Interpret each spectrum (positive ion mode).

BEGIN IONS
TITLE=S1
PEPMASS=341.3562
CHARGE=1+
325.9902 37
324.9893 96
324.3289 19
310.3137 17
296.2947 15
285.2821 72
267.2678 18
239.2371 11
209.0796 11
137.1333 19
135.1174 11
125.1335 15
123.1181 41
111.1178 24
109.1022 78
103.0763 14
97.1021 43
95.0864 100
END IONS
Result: Tentative composition C21H45N2O+. RT 2305 s.
Assigned peaks: 324.3289 = C21H42NO+; 310.3137 = C20H40NO+; 137.1333 = C10H17+; 135.1174 = C10H15+; 125.1335 = C9H17+; 123.1181 = C9H15+; 111.1178 = C8H15+; 109.1022 = C8H13+; 97.1021 = C7H13+; 95.0864 = C7H11+
Possible structures for C21H44N2O [M+H]+ (probability): N-[3-(dimethylamino)propyl]hexadecanamide, CCCCCCCCCCCCCCCC(=O)NCCCN(C)C (14%); not listed (86%)

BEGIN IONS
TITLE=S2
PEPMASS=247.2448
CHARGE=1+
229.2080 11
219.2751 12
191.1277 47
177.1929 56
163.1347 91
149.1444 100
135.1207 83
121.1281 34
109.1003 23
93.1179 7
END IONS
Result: Tentative composition C18H31+. A better scan would help confirm this. Much of the strong signal is not assigned to this ion. RT 2294 s.

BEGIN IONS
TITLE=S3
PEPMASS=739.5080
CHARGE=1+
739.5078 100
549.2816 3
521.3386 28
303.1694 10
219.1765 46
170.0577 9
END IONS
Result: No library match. Candidate ion formulas, none certain: C40H72N2O8P+ (score 0.19, explains 89%). RT 2135 s.

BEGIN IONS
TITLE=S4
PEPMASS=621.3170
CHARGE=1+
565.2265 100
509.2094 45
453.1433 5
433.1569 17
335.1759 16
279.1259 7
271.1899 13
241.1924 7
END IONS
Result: Ion formula C33H51O7P2+; adduct and structure open. A better scan would help confirm this. Much of the strong signal is not assigned to this ion. RT 2325 s.

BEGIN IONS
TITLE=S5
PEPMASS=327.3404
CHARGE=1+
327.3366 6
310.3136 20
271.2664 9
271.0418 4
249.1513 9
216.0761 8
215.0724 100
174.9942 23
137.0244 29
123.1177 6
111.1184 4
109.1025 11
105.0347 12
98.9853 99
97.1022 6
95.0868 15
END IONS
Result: Ion formula C20H43N2O+; adduct and structure open. A better scan would help confirm this. RT 2251 s.

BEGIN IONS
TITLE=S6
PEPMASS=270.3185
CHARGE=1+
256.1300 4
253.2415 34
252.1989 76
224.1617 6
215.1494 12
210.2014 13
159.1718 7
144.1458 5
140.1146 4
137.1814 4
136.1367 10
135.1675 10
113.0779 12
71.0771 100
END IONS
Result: Tentative composition C18H40N+. Much of the strong signal is not assigned to this ion. RT 2343 s.

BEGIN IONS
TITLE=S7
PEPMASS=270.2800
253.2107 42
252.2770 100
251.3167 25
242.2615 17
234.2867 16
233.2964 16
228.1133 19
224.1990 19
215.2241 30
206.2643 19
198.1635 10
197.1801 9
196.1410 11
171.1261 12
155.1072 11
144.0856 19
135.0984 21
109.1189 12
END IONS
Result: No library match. Formula: undetermined. Losses from the precursor: CH2O2 + H2O to 206.2643. RT 2119 s.

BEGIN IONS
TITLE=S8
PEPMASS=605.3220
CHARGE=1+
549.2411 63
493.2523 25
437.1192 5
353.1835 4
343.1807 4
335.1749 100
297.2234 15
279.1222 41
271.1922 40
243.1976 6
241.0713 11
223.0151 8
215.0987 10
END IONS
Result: Likely Bis (2,4-di-tert-butylphenyl) pentaerythritol diphosphite, CC(C)(C)c1ccc(OP2OCC3(CO2)COP(Oc2ccc(C(C)(C)C)cc2C(C)(C)C)OC3)c(C(C)(C)C)c1 (C33H50O6P2, [M+H]+). A better scan would help confirm this. RT 2308 s.
Assigned peaks: 343.1807 = C14H33O5P2+; 279.1222 = C22H15+; 243.1976 = C14H27O3+; 215.0987 = C7H21O3P2+
Possible structures for C33H50O6P2 [M+H]+ (probability): Bis (2,4-di-tert-butylphenyl) pentaerythritol diphosphite, CC(C)(C)c1ccc(OP2OCC3(CO2)COP(Oc2ccc(C(C)(C)C)cc2C(C)(C)C)OC3)c(C(C)(C)C)c1 (73%); not listed (27%)

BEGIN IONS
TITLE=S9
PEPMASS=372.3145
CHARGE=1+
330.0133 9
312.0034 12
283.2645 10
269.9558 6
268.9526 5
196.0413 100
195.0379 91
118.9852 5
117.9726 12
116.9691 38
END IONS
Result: Tentative composition C21H42NO4+. A better scan would help confirm this. Much of the strong signal is not assigned to this ion. RT 2335 s.

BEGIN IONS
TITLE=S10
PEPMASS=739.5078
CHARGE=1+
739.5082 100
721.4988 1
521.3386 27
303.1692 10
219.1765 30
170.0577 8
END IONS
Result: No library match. Candidate ion formulas, none certain: C40H72N2O8P+ (score 0.24, explains 100%). RT 2196 s.

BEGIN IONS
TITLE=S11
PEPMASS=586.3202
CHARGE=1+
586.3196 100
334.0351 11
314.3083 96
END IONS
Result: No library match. Candidate ion formulas, none certain: C29H49NO9P+ (score 0.16, explains 100%). RT 2311 s.

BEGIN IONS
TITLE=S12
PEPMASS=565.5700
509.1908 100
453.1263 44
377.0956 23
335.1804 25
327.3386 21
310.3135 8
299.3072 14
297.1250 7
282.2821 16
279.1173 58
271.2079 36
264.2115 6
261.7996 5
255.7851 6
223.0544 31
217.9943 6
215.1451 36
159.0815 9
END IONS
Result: Tentative composition C36H73N2O2+. RT 2355 s.

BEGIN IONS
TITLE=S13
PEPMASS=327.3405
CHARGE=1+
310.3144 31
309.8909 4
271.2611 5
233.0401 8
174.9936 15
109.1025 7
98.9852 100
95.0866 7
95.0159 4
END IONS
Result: C20H43N2O+; most likely C20H42N2O as [M+H]+. No structure assigned. RT 2185 s.

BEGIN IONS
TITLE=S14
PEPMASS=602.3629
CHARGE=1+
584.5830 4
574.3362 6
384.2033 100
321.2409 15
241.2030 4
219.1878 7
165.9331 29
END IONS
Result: Likely Cn1c(=O)n(Cc2cc(C(C)(C)C)c(O)c(C(C)(C)C)c2)c(=O)n(Cc2cc(C(C)(C)C)c(O)c(C(C)(C)C)c2)c1=O (C34H49N3O5, [M+Na]+). Class: Benzene and substituted derivatives. A better scan would help confirm this. RT 2148 s.
Assigned peaks: 574.3362 = C32H45N3NaO5+; 219.1878 = C14H23N2+
Possible structures for C34H49N3O5 [M+Na]+ (probability): Cn1c(=O)n(Cc2cc(C(C)(C)C)c(O)c(C(C)(C)C)c2)c(=O)n(Cc2cc(C(C)(C)C)c(O)c(C(C)(C)C)c2)c1=O (73%); not listed (27%)

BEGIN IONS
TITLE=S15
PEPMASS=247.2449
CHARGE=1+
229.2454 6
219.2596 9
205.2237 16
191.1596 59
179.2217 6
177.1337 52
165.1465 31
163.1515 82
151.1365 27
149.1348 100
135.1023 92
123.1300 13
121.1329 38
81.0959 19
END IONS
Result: Ion formula C18H31+; adduct and structure open. A better scan would help confirm this. Much of the strong signal is not assigned to this ion. RT 2225 s.

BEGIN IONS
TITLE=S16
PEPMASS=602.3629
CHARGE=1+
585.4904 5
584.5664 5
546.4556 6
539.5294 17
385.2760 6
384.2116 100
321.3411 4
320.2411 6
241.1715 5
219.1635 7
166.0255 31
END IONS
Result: Likely Cn1c(=O)n(Cc2cc(C(C)(C)C)c(O)c(C(C)(C)C)c2)c(=O)n(Cc2cc(C(C)(C)C)c(O)c(C(C)(C)C)c2)c1=O (C34H49N3O5, [M+Na]+). A better scan would help confirm this. RT 2211 s.
Assigned peaks: 384.2116 = C23H27N3NaO+
Possible structures for C34H49N3O5 [M+Na]+ (probability): Cn1c(=O)n(Cc2cc(C(C)(C)C)c(O)c(C(C)(C)C)c2)c(=O)n(Cc2cc(C(C)(C)C)c(O)c(C(C)(C)C)c2)c1=O (73%); not listed (27%)

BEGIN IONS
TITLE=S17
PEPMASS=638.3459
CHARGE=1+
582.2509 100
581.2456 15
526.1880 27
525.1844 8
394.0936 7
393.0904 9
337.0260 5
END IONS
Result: Tentative composition C33H54NO7P2+. Another ion of the same compound would help confirm this. Much of the strong signal is not assigned to this ion. RT 2259 s.

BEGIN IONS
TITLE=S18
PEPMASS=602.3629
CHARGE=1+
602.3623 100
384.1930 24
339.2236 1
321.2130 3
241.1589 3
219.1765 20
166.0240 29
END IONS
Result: Tentatively Cn1c(=O)n(Cc2cc(C(C)(C)C)c(O)c(C(C)(C)C)c2)c(=O)n(Cc2cc(C(C)(C)C)c(O)c(C(C)(C)C)c2)c1=O or a related isomer (C34H49N3O5, [M+Na]+). RT 2145 s.
Assigned peaks: 602.3623 = precursor; 219.1765 = C15H23O+; 166.0240 = C4H5N3NaO3+
Possible structures for C34H49N3O5 [M+Na]+ (probability): Cn1c(=O)n(Cc2cc(C(C)(C)C)c(O)c(C(C)(C)C)c2)c(=O)n(Cc2cc(C(C)(C)C)c(O)c(C(C)(C)C)c2)c1=O (46%); not listed (54%)

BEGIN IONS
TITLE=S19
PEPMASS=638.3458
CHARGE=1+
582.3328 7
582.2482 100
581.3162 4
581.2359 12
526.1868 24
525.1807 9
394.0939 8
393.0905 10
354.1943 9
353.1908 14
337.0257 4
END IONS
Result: Tentative composition C33H54NO7P2+. Another ion of the same compound would help confirm this. Much of the strong signal is not assigned to this ion. RT 2325 s.

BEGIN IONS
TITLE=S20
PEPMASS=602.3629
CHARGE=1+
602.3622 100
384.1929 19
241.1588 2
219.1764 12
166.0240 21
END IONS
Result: Tentatively Cn1c(=O)n(Cc2cc(C(C)(C)C)c(O)c(C(C)(C)C)c2)c(=O)n(Cc2cc(C(C)(C)C)c(O)c(C(C)(C)C)c2)c1=O or a related isomer (C34H49N3O5, [M+Na]+). Class: Benzene and substituted derivatives. RT 2208 s.
Assigned peaks: 602.3622 = precursor; 219.1764 = C15H23O+; 166.0240 = C4H5N3NaO3+
Possible structures for C34H49N3O5 [M+Na]+ (probability): Cn1c(=O)n(Cc2cc(C(C)(C)C)c(O)c(C(C)(C)C)c2)c(=O)n(Cc2cc(C(C)(C)C)c(O)c(C(C)(C)C)c2)c1=O (46%); not listed (54%)

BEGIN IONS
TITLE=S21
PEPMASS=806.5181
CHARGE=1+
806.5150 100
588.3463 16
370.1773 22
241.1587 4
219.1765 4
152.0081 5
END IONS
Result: Tentatively CC(C)Cc1cc(Cn2c(=O)n(Cc3cc(CC(C)C)c(O)c(C(C)(C)C)c3)c(=O)n(Cc3cc(CC(C)C)c(O)c(C(C)(C)C)c3)c2=O)cc(C(C)(C)C)c1O or a related isomer (C48H69N3O6, [M+Na]+). RT 2314 s.
Assigned peaks: 806.5150 = precursor; 219.1765 = C15H23O+; 152.0081 = C3H3N3NaO3+
Possible structures for C48H69N3O6 [M+Na]+ (probability): Irganox 3114, CC(C)(C)c1cc(Cn2c(=O)n(Cc3cc(C(C)(C)C)c(O)c(C(C)(C)C)c3)c(=O)n(Cc3cc(C(C)(C)C)c(O)c(C(C)(C)C)c3)c2=O)cc(C(C)(C)C)c1O (30%); CC(C)Cc1cc(Cn2c(=O)n(Cc3cc(CC(C)C)c(O)c(C(C)(C)C)c3)c(=O)n(Cc3cc(CC(C)C)c(O)c(C(C)(C)C)c3)c2=O)cc(C(C)(C)C)c1O (3%); not listed (67%)

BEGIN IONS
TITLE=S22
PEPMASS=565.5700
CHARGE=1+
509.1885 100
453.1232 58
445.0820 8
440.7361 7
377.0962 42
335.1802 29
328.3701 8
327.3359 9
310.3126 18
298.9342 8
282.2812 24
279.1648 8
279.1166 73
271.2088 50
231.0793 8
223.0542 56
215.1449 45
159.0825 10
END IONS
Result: Tentative composition C36H73N2O2+. RT 2226 s.

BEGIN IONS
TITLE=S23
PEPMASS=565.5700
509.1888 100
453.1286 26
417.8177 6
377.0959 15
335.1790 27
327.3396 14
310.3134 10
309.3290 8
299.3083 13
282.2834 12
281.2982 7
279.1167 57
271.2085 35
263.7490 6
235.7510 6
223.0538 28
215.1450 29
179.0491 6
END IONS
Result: Tentative composition C36H73N2O2+. RT 2162 s.

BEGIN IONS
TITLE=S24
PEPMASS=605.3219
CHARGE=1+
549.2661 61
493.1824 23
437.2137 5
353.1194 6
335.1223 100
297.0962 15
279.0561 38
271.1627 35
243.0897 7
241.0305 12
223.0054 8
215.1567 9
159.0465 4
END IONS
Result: Likely Bis (2,4-di-tert-butylphenyl) pentaerythritol diphosphite, CC(C)(C)c1ccc(OP2OCC3(CO2)COP(Oc2ccc(C(C)(C)C)cc2C(C)(C)C)OC3)c(C(C)(C)C)c1 (C33H50O6P2, [M+H]+). Class: Benzene and substituted derivatives. A better scan would help confirm this. RT 2156 s.
Assigned peaks: 335.1223 = C14H25O5P2+; 279.0561 = C10H17O5P2+; 159.0465 = C10H7O2+
Possible structures for C33H50O6P2 [M+H]+ (probability): Bis (2,4-di-tert-butylphenyl) pentaerythritol diphosphite, CC(C)(C)c1ccc(OP2OCC3(CO2)COP(Oc2ccc(C(C)(C)C)cc2C(C)(C)C)OC3)c(C(C)(C)C)c1 (73%); not listed (27%)

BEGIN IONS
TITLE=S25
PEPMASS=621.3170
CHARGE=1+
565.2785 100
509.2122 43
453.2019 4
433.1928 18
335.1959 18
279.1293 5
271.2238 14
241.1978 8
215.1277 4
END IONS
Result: Ion formula C33H51O7P2+; adduct and structure open. A better scan would help confirm this. Much of the strong signal is not assigned to this ion. RT 2259 s.

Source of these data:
Sample origin: Mus musculus
Acquired on: LTQ Orbitrap Velos
Preparation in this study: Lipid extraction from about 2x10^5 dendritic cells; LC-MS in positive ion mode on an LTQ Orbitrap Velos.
Material: dendritic cells
Time: 0 h
Treatment: untreated
Method: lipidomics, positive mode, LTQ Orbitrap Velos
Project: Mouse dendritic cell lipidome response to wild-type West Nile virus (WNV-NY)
